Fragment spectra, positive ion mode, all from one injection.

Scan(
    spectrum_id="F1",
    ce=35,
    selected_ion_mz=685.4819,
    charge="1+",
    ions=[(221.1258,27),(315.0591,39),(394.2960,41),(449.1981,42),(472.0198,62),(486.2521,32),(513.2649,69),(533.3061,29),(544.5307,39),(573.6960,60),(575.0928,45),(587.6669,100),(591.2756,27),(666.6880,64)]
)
Best ion formula, uncertain: C38H70O8P+. A better scan would help confirm this. Some main peaks are unassigned, so the spectrum may be mixed. tR 45.4 min.

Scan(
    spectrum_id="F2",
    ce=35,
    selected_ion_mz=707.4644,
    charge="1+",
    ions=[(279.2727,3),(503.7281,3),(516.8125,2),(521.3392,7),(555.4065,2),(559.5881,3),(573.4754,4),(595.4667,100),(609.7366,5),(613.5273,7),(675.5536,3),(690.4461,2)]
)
A weak lead: PA 35:3, C38H69O8P, [M+Na]+. This ion alone may not settle the call. tR 45.4 min.

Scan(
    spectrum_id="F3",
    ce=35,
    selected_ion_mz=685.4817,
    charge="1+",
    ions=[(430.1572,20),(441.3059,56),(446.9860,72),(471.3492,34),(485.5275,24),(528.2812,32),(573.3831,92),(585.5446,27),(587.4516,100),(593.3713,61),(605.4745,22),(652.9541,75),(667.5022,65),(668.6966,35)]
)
Best ion formula, uncertain: C38H70O8P+. A better scan would help confirm this. Some main peaks are unassigned, so the spectrum may be mixed. tR 45.4 min.

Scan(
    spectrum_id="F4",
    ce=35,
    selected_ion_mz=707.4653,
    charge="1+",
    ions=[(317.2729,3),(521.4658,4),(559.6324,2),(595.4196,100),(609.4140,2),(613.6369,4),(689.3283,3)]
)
Best ion formula, uncertain: C38H69NaO8P+. This ion alone may not settle the call. tR 45.3 min.

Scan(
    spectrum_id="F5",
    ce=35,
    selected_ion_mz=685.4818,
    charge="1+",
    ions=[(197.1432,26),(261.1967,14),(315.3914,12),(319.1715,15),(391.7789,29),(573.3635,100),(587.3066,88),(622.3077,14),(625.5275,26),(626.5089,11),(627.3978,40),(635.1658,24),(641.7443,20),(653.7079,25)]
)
Best ion formula, uncertain: C38H70O8P+. A better scan would help confirm this. Some main peaks are unassigned, so the spectrum may be mixed. tR 45.3 min.

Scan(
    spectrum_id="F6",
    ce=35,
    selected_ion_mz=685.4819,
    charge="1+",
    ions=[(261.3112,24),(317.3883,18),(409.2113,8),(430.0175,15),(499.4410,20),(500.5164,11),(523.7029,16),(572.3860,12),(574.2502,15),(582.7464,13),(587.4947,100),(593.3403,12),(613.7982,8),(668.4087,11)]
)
Best ion formula, uncertain: C38H70O8P+. Some main peaks are unassigned, so the spectrum may be mixed. tR 45.3 min.

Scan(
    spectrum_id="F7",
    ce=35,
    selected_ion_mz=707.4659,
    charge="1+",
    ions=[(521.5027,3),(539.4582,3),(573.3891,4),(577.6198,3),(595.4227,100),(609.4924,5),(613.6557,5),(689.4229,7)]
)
Best ion formula, uncertain: C38H69NaO8P+. This ion alone may not settle the call. tR 45.3 min.

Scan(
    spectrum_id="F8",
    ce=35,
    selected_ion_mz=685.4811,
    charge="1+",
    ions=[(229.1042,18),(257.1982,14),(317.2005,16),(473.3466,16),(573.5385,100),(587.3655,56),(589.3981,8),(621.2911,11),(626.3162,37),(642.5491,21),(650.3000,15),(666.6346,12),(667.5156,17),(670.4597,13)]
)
Best ion formula, uncertain: C38H70O8P+. A better scan would help confirm this. Some main peaks are unassigned, so the spectrum may be mixed. tR 45.3 min.

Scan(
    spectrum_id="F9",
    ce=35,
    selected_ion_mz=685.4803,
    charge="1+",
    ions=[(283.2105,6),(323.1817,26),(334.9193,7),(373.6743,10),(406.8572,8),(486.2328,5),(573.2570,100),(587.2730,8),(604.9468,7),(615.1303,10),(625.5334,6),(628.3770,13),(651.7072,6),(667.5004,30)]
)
Best ion formula, uncertain: C38H70O8P+. A better scan would help confirm this. Some main peaks are unassigned, so the spectrum may be mixed. tR 45.3 min.

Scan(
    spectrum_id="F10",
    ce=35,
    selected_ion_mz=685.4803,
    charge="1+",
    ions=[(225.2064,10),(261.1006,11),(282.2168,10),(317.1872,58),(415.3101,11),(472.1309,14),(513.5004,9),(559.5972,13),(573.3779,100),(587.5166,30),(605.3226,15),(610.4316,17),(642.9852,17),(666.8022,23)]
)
Best ion formula, uncertain: C38H70O8P+. A better scan would help confirm this. Some main peaks are unassigned, so the spectrum may be mixed. tR 45.4 min.

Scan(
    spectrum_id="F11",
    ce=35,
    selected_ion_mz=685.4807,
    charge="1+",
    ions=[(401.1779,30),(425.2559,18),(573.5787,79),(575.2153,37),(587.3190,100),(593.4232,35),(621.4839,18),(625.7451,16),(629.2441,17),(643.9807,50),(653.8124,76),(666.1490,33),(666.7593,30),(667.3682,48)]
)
Best ion formula, uncertain: C38H70O8P+. A better scan would help confirm this. Some main peaks are unassigned, so the spectrum may be mixed. tR 45.5 min.

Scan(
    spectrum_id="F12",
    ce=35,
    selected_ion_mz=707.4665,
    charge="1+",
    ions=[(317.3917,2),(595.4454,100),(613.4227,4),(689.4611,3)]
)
A weak lead: PA 35:3, C38H69O8P, [M+Na]+. This ion alone may not settle the call. tR 45.4 min.

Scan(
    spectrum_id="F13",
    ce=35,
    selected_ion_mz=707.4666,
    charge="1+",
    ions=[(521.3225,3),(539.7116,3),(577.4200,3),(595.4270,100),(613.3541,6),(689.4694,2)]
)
A weak lead: PA 35:3, C38H69O8P, [M+Na]+. This ion alone may not settle the call. tR 45.3 min.

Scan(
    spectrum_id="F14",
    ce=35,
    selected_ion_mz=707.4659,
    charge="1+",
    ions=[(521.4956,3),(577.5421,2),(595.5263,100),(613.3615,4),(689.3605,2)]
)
Best ion formula, uncertain: C38H69NaO8P+. This ion alone may not settle the call. Some main peaks are unassigned, so the spectrum may be mixed. tR 45.3 min.

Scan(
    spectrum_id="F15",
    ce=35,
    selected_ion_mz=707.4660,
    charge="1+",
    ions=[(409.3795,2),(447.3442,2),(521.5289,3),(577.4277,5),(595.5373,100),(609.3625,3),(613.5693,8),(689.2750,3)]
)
Best ion formula, uncertain: C38H69NaO8P+. This ion alone may not settle the call. Some main peaks are unassigned, so the spectrum may be mixed. tR 45.4 min.

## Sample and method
Species named by the depositors: Brassica oleracea var. capitata
MS platform: LTQ-FT (Thermo Fisher Scientific)
This injection: tissue: leaf; cultivar: Hatukoi; organism: Brassica oleracea var. capitata
Study: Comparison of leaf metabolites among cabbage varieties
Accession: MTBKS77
